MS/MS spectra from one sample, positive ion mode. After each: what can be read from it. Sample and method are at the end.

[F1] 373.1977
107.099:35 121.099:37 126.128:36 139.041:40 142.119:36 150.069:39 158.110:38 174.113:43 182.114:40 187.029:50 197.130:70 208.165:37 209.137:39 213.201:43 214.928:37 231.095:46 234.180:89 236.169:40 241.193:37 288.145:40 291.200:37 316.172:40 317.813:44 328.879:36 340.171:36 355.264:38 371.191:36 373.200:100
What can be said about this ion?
Best ion formula, uncertain: C20H30NaO5+. A better scan would help confirm this. Some main peaks are unassigned, so the spectrum may be mixed. It comes off at 4.0 min.

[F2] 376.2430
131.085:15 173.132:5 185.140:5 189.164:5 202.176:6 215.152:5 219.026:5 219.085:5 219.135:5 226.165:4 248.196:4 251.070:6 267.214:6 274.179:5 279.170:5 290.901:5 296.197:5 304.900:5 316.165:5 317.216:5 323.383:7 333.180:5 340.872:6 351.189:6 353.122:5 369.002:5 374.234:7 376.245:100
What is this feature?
Best ion formula, uncertain: C20H35NNaO4+. This ion alone may not settle the call. It comes off at 5.3 min.

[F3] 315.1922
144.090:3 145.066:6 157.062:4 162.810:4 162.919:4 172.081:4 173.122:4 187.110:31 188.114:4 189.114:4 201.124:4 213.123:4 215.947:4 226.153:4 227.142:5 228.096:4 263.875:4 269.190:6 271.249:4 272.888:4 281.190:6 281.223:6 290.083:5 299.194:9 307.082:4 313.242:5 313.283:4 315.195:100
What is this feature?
Tentatively CC(C)c1ccc2c(c1)C(=O)CC1C(C)(C(=O)O)CCCC21C or a related isomer (C20H26O3, [M+H]+). It comes off at 5.3 min.

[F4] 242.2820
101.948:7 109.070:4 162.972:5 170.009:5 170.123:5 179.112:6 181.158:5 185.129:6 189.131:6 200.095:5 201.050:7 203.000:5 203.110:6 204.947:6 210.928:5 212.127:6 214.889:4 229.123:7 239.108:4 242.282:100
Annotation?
Best ion formula, uncertain: C16H36N+. A better scan would help confirm this. It comes off at 5.8 min.

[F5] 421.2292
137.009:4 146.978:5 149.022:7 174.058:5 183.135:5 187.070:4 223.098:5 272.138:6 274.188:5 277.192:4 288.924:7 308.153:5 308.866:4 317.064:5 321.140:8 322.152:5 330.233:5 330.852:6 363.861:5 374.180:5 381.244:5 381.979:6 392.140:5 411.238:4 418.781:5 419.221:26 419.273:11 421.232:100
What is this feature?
Best ion formula, uncertain: C18H39NaO7P+. A better scan would help confirm this. It comes off at 6.1 min.

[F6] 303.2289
105.071:8[C8H9+] 109.103:7 117.070:12[C9H9+] 123.113:13 131.084:12[C10H11+] 133.100:8[C10H13+] 145.101:10[C11H13+] 153.090:9[C9H13O2+] 161.131:16[C12H17+] 164.122:8 169.100:16 171.084:10 171.119:9[C13H15+] 173.094:11[C12H13O+] 187.109:11 191.105:14[C12H15O2+] 201.162:11[C15H21+] 219.141:11 233.155:11[C15H21O2+] 237.185:10[C15H25O2+] 239.071:8 241.196:11[C18H25+] 257.189:15[C18H25O+] 274.075:8 284.298:8 285.220:26[C20H29O+] 301.218:7 303.230:100[precursor]
Identity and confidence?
Best ion formula, uncertain: C20H31O2+. It comes off at 6.2 min.

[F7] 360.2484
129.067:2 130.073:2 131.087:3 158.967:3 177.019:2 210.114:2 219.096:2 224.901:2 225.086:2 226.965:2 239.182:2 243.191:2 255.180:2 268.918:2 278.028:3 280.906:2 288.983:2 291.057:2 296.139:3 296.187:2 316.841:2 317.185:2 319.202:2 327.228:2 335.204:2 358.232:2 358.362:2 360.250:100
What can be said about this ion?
Best ion formula, uncertain: C20H35NNaO3+. This ion alone may not settle the call. It comes off at 6.5 min.

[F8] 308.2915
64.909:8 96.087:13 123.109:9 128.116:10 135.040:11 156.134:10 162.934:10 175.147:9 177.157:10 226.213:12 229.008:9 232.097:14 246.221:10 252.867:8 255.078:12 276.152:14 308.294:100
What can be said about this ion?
Best ion formula, uncertain: C18H39NNaO+. This ion alone may not settle the call. It comes off at 6.6 min.

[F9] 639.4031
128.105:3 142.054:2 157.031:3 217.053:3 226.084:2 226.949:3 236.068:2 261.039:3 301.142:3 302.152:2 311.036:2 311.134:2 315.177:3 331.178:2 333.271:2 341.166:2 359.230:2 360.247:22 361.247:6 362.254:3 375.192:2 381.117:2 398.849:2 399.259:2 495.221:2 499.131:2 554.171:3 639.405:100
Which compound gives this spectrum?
Best ion formula, uncertain: C33H60NaO10+. This ion alone may not settle the call. It comes off at 6.6 min.

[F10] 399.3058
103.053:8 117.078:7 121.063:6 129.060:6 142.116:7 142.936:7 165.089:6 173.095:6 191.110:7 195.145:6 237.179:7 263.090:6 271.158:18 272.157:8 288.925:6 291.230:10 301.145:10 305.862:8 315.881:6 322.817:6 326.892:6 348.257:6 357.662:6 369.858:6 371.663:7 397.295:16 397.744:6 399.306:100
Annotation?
Best ion formula, uncertain: C21H44NaO5+. This ion alone may not settle the call. It comes off at 6.9 min.

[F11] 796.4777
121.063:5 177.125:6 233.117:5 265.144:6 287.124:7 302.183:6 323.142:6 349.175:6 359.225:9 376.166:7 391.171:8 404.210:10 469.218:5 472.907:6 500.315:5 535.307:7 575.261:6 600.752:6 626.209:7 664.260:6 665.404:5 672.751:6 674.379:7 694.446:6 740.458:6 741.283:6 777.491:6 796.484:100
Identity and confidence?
Best ion formula, uncertain: C40H69NNaO13+. The selected precursor is its M+2 isotope peak. It comes off at 7.2 min.

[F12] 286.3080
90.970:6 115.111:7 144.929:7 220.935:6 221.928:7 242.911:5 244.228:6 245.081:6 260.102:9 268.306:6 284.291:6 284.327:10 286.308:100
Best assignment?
Ion formula C18H40NO+; adduct and structure open. A better scan would help confirm this. It comes off at 7.7 min.

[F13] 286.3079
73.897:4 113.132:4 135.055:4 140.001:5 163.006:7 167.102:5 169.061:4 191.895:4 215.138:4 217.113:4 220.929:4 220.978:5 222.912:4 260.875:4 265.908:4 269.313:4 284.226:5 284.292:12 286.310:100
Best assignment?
Ion formula C18H40NO+; adduct and structure open. A better scan would help confirm this. It comes off at 8.8 min.

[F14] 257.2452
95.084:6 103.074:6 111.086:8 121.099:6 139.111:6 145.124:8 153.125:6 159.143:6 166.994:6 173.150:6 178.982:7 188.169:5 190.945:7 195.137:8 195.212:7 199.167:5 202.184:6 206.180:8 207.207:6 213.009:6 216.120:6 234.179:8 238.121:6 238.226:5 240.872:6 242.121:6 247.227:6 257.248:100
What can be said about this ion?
Best ion formula, uncertain: C16H33O2+. A better scan would help confirm this. It comes off at 9.0 min.

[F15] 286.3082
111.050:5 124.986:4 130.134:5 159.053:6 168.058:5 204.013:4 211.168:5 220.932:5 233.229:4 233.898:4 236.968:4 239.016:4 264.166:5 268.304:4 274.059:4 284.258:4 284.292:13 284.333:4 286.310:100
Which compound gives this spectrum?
Best ion formula, uncertain: C18H40NO+. A better scan would help confirm this. It comes off at 9.3 min.

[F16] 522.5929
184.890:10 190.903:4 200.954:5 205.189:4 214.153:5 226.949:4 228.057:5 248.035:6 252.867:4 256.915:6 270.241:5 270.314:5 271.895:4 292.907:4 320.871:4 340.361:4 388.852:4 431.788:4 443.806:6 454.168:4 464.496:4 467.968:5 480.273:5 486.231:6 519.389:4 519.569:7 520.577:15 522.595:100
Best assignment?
Best ion formula, uncertain: C36H76N+. A better scan would help confirm this. It comes off at 9.5 min.

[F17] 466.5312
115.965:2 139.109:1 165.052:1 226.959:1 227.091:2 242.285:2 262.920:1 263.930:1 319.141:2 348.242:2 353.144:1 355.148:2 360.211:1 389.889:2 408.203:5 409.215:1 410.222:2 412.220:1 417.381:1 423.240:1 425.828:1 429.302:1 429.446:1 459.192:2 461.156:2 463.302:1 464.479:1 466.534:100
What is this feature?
Best ion formula, uncertain: C32H68N+. A better scan would help confirm this. It comes off at 9.6 min.

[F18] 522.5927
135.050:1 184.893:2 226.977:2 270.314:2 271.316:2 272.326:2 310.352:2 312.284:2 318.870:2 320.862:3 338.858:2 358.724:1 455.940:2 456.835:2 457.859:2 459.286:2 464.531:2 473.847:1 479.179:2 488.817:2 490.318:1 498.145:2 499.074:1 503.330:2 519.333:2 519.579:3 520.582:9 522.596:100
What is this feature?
Best ion formula, uncertain: C36H76N+. A better scan would help confirm this. It comes off at 10.1 min.

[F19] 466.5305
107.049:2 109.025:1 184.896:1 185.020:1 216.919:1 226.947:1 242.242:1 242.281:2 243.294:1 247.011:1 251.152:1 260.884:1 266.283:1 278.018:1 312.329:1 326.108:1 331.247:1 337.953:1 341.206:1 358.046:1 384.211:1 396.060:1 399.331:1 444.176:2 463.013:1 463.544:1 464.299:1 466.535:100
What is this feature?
Best ion formula, uncertain: C32H68N+. A better scan would help confirm this. It comes off at 10.2 min.

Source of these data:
Source: Cyanobacteria
Instrument: maXis
Preparation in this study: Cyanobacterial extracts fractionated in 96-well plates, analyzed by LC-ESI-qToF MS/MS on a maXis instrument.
Method: LC-ESI-qToF MS/MS, maXis
Title: Cyanobacteria
MassIVE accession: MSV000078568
